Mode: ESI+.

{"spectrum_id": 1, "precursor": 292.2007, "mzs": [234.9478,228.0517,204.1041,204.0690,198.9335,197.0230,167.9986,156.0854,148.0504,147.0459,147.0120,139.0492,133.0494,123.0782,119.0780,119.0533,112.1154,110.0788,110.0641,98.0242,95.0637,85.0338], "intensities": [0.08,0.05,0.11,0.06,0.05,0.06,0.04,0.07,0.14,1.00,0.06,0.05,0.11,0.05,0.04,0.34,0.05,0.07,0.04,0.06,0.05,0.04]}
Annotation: Ion formula C16H26N3O2+; adduct and structure open. A better scan would help confirm this. Much of the strong signal is not assigned to this ion. RT = 63 s

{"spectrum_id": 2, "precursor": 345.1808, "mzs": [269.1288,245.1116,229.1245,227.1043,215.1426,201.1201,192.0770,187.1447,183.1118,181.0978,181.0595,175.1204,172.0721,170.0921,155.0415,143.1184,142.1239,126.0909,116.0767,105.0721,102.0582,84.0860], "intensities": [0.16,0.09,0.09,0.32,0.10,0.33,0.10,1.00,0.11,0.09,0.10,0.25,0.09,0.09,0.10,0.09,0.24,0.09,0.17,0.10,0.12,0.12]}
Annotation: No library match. Formula: undetermined. Small ions: 142.1239 C8H16NO+. RT = 91 s

{"spectrum_id": 3, "precursor": 473.3046, "mzs": [473.3087,456.2687,455.2957,315.2141,302.0096,281.8525,266.1160,247.9242,246.1786,228.1318,201.1438,200.1399,186.1237,183.1134,155.1205,147.1151,141.1029,130.0870,129.1515,129.1035,110.0748,84.0849], "intensities": [0.21,0.11,0.12,0.08,0.08,0.09,0.08,0.08,0.12,0.33,0.19,1.00,0.13,0.18,0.08,0.28,0.14,0.20,0.09,0.20,0.16,0.26], "ann": ["C21H41N6O6+ (precursor)","","","C13H27N6O3+ loss of C8H14O3","","","","","","C5H18N5O5+","","C9H18N3O2+","C8H16N3O2+","C9H15N2O2+","","","C7H13N2O+","C6H12NO2+","","C6H13N2O+","",""]}
Annotation: Ion formula probably C21H41N6O6+. RT = 95 s

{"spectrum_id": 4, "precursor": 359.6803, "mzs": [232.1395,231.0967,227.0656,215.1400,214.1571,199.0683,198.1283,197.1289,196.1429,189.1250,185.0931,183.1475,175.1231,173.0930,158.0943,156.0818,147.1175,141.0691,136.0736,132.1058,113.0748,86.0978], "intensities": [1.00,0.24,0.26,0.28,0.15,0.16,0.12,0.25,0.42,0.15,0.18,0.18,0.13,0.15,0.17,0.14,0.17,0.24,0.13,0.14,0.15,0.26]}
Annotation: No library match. Formula: undetermined. Small ions: 156.0818 C11H10N+, 147.1175 C11H15+, 86.0978 C5H12N+. Often a marker: 86.0978 (leucine or isoleucine immonium); isomers are possible. RT = 100 s

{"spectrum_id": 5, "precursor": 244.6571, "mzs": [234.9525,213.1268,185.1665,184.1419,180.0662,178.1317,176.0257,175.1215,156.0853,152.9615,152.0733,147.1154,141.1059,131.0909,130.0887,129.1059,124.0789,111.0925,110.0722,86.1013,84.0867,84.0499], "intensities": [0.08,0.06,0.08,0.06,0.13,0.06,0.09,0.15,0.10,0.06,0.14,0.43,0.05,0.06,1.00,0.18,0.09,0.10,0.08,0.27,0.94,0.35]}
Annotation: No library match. Formula: undetermined. RT = 101 s

{"spectrum_id": 6, "precursor": 488.3042, "mzs": [488.3068,446.8535,412.6811,405.0750,373.1656,366.2762,352.8660,246.1809,243.1328,225.1225,216.1366,215.1396,199.1101,198.1321,197.1280,185.1730,183.1129,149.1196,147.1155,130.0896,129.1076,86.1000], "intensities": [0.24,0.08,0.08,0.09,0.10,0.09,0.08,0.42,0.75,0.12,0.15,1.00,0.09,0.10,0.31,0.08,0.09,0.08,0.43,0.17,0.15,0.32], "ann": ["C22H42N5O7+ (precursor)","","","","","C20H36N3O3+ loss of C2H6N2O4","","C11H24N3O3+","C9H17N5O3+•","","","C10H19N2O3+","","","C8H15N5O+•","","C9H15N2O2+","","","","",""]}
Annotation: Ion formula probably C22H42N5O7+. RT = 103 s

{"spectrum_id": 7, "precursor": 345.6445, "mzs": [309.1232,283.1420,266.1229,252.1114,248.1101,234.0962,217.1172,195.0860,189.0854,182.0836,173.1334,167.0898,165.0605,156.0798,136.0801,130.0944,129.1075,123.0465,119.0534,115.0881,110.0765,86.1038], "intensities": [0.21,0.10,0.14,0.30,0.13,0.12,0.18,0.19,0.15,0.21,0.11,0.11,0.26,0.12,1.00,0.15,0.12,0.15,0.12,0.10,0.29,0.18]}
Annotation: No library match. Formula: undetermined. RT = 116 s

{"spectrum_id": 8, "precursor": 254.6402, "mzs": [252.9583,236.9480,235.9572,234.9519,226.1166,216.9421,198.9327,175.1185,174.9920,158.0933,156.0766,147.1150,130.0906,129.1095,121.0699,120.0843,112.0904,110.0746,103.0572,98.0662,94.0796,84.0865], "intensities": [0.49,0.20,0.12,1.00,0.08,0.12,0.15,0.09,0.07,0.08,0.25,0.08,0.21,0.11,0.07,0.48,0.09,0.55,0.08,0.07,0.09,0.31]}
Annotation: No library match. Formula: undetermined. RT = 122 s

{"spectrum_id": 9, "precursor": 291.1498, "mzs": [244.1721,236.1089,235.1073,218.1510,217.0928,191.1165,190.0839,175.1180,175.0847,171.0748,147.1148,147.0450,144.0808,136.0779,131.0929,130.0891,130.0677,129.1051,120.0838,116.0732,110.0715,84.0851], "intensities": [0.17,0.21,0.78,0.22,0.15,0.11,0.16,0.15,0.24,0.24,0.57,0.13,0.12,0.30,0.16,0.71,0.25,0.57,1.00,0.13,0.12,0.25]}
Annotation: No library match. Formula: undetermined. Small ions: 144.0808 C10H10N+, 110.0715 C5H8N3+. RT = 126 s

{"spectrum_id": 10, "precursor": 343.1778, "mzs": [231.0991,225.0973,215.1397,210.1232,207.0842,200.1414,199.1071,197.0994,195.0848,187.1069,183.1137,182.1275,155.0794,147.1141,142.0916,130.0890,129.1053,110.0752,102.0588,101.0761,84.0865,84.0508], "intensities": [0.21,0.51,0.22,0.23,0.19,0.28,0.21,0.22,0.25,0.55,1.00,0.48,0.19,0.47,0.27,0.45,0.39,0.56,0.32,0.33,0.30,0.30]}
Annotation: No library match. Formula: undetermined. RT = 126 s

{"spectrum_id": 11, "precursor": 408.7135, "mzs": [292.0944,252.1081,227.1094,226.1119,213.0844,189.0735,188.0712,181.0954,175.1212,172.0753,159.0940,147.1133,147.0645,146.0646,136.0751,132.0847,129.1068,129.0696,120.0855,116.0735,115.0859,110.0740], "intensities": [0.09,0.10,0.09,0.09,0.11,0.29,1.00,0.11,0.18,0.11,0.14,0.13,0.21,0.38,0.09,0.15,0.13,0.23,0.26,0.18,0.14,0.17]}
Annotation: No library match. Formula: undetermined. Small ions: 147.1133 C6H15N2O2+, 129.0696 C10H9+. RT = 141 s

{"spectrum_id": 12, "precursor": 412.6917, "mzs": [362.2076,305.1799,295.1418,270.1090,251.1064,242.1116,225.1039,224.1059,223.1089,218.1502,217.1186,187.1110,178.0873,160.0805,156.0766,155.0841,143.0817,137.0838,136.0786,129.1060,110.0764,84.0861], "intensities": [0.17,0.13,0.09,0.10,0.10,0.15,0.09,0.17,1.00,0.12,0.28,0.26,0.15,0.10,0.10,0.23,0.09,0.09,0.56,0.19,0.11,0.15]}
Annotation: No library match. Formula: undetermined. Small ions: 156.0766 C6H10N3O2+, 143.0817 C6H11N2O2+. RT = 146 s

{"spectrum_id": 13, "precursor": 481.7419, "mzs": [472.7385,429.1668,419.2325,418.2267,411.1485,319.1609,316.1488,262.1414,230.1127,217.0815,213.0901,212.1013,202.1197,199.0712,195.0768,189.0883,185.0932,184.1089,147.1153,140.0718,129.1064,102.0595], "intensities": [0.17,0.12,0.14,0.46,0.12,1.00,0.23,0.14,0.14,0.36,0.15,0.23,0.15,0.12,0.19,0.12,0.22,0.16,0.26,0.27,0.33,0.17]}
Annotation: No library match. Formula: undetermined. Small ions: 140.0718 C7H10NO2+. RT = 147 s

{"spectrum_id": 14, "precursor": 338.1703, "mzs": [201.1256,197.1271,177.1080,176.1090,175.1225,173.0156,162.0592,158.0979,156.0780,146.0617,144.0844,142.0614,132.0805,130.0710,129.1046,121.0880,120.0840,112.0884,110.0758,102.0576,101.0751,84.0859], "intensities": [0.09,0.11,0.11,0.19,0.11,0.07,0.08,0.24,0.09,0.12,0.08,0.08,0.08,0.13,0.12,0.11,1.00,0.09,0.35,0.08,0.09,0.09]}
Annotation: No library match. Formula: undetermined. Small ions: 158.0979 C11H12N+, 142.0614 C5H8N3O2+, 132.0805 C9H10N+. RT = 150 s

{"spectrum_id": 15, "precursor": 503.2798, "mzs": [301.1471,283.1402,266.1123,265.1270,238.1230,230.1139,213.0869,212.1028,203.1386,203.1040,202.1187,195.0777,194.0931,185.1270,185.0928,184.1087,167.0831,157.1367,157.0988,140.0731,110.0750,86.1018], "intensities": [0.23,0.71,0.32,0.35,0.25,0.71,0.31,1.00,0.35,0.27,0.28,0.47,0.43,0.21,0.59,0.60,0.18,0.32,0.19,0.81,0.18,0.32], "ann": ["C7H21N6O7+","","","C7H17N6O5+","C16H16NO+","C9H16N3O4+","","","","","C8H16N3O3+","C9H11N2O3+","C9H12N3O2+","","C8H13N2O3+","C8H14N3O2+","C8H11N2O2+","","C7H13N2O2+","","",""]}
Annotation: Ion C21H39N6O8+, likely [M+H]+ of C21H38N6O8; structure open. Likely class: Carboxylic acids and derivatives. RT = 154 s.
Structure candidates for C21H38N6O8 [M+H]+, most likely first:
- CC(C)CC(NC(=O)C(C)NC(=O)C(NC(=O)C(N)CCC(N)=O)C(C)O)C(=O)NC(C)C(=O)O (in silico), p=0.13
- none of these, p=0.87

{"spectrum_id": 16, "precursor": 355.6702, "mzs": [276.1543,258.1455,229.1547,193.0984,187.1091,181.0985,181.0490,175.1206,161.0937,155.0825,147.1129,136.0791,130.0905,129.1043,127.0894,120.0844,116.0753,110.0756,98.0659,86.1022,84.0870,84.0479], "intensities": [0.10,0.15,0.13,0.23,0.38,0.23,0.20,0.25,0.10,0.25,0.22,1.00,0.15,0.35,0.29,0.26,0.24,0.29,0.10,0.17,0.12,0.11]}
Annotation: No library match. Formula: undetermined. Small ions: 147.1129 C6H15N2O2+. RT = 156 s

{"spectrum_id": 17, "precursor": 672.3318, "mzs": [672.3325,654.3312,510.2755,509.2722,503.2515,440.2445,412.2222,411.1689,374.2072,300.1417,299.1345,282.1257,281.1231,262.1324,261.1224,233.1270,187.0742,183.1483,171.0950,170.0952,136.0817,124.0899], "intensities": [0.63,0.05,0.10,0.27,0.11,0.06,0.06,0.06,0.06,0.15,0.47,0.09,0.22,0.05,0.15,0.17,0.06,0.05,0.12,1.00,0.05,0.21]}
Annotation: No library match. Tentative formulas, best first: C29H55NO14P+ (94% of fragment height). RT = 167 s

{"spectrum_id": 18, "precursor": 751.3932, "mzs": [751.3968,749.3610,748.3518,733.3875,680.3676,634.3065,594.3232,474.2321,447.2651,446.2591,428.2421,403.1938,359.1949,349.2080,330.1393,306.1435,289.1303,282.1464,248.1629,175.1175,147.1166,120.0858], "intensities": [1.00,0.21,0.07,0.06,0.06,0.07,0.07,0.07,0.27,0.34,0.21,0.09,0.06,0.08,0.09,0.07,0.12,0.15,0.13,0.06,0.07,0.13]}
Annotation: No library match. Formula: undetermined. Mass differences fit H2O to 733.3875. RT = 168 s

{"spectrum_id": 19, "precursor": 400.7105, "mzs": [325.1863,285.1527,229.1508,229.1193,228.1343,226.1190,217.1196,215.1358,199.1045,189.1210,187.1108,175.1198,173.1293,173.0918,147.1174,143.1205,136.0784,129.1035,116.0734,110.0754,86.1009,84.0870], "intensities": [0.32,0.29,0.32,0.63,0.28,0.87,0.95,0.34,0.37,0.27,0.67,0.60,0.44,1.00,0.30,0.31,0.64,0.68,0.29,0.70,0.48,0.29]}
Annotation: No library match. Formula: undetermined. Small ions: 147.1174 C11H15+, 129.1035 C6H13N2O+. RT = 170 s

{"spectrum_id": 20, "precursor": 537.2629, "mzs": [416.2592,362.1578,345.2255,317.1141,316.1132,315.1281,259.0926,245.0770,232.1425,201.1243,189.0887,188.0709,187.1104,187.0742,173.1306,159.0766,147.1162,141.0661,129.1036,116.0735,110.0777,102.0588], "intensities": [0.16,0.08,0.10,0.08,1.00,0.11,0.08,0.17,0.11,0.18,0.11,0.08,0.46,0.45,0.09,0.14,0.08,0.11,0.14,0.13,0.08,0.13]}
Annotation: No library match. Formula: undetermined. Small ions: 159.0766 C6H11N2O3+, 141.0661 C6H9N2O2+, 129.1036 C6H13N2O+. RT = 178 s

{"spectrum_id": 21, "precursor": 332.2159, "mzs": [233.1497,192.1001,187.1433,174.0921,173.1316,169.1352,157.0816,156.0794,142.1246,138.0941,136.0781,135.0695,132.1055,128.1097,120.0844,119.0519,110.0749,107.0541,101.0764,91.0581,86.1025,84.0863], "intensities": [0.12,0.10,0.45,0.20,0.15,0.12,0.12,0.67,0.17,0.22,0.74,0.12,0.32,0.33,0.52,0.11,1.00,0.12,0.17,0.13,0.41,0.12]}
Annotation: Ion formula probably C15H30N3O5+. A better scan would help confirm this. Much of the strong signal is not assigned to this ion. RT = 183 s

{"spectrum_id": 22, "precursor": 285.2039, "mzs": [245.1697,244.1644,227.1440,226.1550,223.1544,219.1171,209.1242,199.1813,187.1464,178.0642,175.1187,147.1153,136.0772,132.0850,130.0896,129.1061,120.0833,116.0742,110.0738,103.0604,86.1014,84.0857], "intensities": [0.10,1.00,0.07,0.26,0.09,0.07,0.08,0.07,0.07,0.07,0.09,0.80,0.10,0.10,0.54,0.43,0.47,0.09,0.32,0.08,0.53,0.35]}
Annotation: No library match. Formula: undetermined. RT = 184 s

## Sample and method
Sample origin: Mus musculus
Acquired on: maXis 4G
Study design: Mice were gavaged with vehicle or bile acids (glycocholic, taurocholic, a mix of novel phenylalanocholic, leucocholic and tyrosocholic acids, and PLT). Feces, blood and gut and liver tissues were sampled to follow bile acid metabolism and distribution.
Treatment: PLT bile acid gavage
Material: ileum
Extract: methanol-water (7:3)
Project: Bile acids gavage experiment
Keywords: bile acids, mice
